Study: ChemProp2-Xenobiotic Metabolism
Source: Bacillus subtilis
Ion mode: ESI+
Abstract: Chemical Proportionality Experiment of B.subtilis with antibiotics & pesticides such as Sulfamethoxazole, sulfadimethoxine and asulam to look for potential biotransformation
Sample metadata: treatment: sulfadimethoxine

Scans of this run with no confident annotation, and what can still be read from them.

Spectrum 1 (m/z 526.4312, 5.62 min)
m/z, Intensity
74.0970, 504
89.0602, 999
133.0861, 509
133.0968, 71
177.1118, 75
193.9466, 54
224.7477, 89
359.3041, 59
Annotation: Ion formula probably C27H60NO8+.

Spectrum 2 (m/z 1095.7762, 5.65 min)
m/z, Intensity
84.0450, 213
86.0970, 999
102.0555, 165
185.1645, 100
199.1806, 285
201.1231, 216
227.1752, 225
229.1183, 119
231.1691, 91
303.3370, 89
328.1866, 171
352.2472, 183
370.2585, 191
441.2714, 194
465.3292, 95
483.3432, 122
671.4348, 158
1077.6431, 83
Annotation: Fragments with one fitting formula: 102.0555 C4H8NO2+, 86.0970 C5H12N+, 84.0450 C4H6NO+. Possible markers: 86.0970 (leucine or isoleucine immonium), 84.0450 (glutamate or glutamine fragment). No confident formula. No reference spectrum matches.

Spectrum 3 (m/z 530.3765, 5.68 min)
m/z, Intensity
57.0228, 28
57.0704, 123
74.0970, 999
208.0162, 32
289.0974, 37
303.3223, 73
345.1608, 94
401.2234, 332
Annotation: Fragments with one fitting formula: 74.0970 C4H12N+, 57.0704 C4H9+. No confident formula. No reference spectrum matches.

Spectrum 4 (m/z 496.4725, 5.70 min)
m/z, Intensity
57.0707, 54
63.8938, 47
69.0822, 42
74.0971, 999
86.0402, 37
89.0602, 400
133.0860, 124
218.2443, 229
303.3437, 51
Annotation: Ion formula probably C31H62NO3+.

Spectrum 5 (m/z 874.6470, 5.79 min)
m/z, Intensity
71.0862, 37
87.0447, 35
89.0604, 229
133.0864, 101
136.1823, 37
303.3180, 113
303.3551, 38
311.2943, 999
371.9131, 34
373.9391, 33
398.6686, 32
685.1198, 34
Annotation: Likely formula C44H88O15 ([M+NH4]+, ion C44H92NO15+).
Structure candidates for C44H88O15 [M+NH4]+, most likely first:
CCCCCCCCCCCCCCCCCC(=O)OCCOCCOCCOCCOCCOCCOCCOCCOCCOCCOCCOCCOCCO (in silico) (0.22)
not listed (0.78)

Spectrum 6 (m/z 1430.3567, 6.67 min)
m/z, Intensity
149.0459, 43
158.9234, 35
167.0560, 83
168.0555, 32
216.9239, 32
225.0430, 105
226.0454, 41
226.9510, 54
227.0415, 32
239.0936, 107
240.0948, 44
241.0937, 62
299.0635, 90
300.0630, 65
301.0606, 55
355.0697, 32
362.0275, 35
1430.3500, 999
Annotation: Likely siloxane background ion.

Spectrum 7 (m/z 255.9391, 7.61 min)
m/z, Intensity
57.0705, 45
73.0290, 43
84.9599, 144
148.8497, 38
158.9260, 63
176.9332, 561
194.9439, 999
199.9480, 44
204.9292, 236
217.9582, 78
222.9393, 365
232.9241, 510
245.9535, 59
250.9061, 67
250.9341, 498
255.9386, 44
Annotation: Likely inorganic or metal-containing ion.

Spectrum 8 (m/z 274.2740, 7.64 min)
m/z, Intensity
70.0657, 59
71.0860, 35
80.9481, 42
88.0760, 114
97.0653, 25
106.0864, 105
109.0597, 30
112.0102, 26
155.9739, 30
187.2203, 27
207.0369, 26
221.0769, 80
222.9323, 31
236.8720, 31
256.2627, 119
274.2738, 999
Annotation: Mass differences fit H2O to 256.2627. The ion is C16H36NO2+.

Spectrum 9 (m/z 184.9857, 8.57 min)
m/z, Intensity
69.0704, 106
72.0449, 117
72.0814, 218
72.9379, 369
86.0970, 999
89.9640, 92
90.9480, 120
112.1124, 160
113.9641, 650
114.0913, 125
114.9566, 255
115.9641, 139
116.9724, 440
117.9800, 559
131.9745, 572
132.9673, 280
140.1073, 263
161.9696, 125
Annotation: Likely inorganic or metal-containing ion.
